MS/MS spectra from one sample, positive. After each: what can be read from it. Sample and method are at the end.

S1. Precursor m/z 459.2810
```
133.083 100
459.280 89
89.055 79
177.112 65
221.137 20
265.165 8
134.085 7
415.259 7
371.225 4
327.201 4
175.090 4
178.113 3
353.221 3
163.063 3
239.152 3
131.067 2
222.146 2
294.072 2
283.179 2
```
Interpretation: The ion is C20H43O11+. This scan alone may not settle the call. Much of the strong signal is not assigned to this ion. tR 150 s.

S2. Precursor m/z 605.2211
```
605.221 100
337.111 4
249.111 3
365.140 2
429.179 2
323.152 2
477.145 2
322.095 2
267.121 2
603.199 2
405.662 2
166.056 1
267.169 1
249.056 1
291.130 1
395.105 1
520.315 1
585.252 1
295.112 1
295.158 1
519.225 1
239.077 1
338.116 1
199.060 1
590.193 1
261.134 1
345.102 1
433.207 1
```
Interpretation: Tentatively Lyoniresinol 9'-glucoside, COc1cc(C2c3c(cc(OC)c(O)c3OC)CC(CO)C2COC2OC(CO)C(O)C(O)C2O)cc(OC)c1O or a related isomer (C28H38O13, [M+Na]+). This scan alone may not settle the call. Confidence 0.54. tR 152 s.
Peak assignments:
199.060 C9H11O5+
239.077 C8H15O8+
249.056 C7H14NaO8+
261.134 C12H21O6+
267.169 C17H24NaO+
345.102 C11H21O12+
395.105 C20H20NaO7+
433.207 C20H33O10+
519.225 C27H35O10+ (CH3NaO3 lost)
605.221 C28H38NaO13+ (precursor)
Candidates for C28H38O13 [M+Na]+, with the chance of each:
54% Lyoniresinol 9'-glucoside, COc1cc(C2c3c(cc(OC)c(O)c3OC)CC(CO)C2COC2OC(CO)C(O)C(O)C2O)cc(OC)c1O
9% Lyoniresinol 9-glucoside, COc1cc(C2c3c(cc(OC)c(O)c3OC)CC(COC3OC(CO)C(O)C(O)C3O)C2CO)cc(OC)c1O
7% COc1cc(C2c3c(cc(OC)c(OC)c3O)CC(CO)C2COC2OC(CO)C(O)C(O)C2O)cc(OC)c1O
30% none of these

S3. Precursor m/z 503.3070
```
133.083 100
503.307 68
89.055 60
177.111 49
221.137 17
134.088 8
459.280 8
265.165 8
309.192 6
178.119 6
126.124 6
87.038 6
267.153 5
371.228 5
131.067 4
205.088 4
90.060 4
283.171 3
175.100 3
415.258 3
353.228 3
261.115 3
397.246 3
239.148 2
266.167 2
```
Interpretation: The ion is C22H47O12+. This scan alone may not settle the call. Much of the strong signal is not assigned to this ion. tR 153 s.

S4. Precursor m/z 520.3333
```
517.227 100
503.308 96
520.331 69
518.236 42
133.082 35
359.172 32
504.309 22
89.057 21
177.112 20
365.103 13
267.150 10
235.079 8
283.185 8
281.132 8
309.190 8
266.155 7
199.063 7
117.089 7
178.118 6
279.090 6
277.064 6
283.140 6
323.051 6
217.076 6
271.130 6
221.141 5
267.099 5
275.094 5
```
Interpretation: Tentative composition C22H50NO12+. Much of the strong signal is not assigned to this ion. tR 154 s.

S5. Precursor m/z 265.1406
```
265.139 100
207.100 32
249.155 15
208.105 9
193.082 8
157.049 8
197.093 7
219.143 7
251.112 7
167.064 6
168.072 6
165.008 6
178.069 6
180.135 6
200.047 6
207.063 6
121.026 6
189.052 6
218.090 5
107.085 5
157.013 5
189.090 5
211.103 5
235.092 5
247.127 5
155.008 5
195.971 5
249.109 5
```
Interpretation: Tentative composition C15H21O4+. This scan alone may not settle the call. tR 154 s.

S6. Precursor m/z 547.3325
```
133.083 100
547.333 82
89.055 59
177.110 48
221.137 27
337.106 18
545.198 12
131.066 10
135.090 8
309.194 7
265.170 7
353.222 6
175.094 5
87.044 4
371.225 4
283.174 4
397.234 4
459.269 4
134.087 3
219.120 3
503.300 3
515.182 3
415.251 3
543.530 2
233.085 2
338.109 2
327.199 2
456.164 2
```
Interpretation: Tentative composition C24H51O13+. This scan alone may not settle the call. Much of the strong signal is not assigned to this ion. tR 155 s.

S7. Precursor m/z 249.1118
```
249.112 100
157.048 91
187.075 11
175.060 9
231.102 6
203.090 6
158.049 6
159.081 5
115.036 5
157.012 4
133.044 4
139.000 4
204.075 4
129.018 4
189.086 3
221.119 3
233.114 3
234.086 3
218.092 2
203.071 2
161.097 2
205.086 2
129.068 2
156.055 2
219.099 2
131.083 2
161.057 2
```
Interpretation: The ion is C14H17O4+. This scan alone may not settle the call. Confidence 0.97. tR 156 s.
Peak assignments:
157.048 C7H9O4+ (C7H8 lost)
159.081 C11H11O+ (C3H6O3 lost)
187.075 C12H11O2+ (C2H6O2 lost)
231.102 C14H15O3+ (H2O lost)
249.112 C14H17O4+ (precursor)

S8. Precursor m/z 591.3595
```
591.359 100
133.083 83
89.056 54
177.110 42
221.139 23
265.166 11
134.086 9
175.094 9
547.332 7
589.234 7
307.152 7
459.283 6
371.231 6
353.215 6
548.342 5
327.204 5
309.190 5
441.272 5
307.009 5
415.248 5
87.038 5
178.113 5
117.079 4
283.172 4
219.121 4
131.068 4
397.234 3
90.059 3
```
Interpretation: Tentative composition C26H55O14+. This scan alone may not settle the call. tR 158 s.

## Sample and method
Species: Homo sapiens
MS platform: maXis
Study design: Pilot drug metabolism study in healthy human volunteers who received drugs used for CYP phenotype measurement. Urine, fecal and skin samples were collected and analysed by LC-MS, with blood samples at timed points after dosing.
Material: skin
Clinical group: healthy
Project: DrugMetabolism
MassIVE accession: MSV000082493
